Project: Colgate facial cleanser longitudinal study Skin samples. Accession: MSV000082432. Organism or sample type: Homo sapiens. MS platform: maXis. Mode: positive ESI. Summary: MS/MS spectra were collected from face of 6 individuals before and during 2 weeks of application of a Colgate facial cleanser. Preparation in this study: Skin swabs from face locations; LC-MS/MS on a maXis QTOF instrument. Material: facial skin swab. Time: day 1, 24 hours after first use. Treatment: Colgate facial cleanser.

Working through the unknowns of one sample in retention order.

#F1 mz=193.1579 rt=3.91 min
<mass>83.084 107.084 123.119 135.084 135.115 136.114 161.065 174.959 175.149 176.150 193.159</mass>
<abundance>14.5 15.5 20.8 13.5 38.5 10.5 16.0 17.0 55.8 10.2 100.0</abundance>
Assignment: C13H21O+; most likely C13H20O as [M+H]+. No structure assigned.

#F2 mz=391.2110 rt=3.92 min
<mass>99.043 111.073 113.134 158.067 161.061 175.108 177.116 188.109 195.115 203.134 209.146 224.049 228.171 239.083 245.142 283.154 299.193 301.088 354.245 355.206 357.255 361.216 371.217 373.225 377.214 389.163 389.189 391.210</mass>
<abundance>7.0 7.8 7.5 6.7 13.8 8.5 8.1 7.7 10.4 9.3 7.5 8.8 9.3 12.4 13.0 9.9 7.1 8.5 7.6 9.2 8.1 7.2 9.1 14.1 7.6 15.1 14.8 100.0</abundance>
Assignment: Ion formula probably C22H31O6+. A better scan would help confirm this.

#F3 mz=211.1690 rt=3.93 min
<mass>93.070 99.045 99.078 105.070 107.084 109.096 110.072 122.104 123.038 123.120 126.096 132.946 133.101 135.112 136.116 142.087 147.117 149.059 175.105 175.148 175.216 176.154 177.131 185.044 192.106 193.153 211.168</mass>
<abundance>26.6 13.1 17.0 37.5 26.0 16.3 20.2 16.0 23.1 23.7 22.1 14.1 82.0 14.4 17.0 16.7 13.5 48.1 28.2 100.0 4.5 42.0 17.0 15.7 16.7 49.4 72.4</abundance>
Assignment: C13H23O2+; most likely C13H22O2 as [M+H]+. No structure assigned.
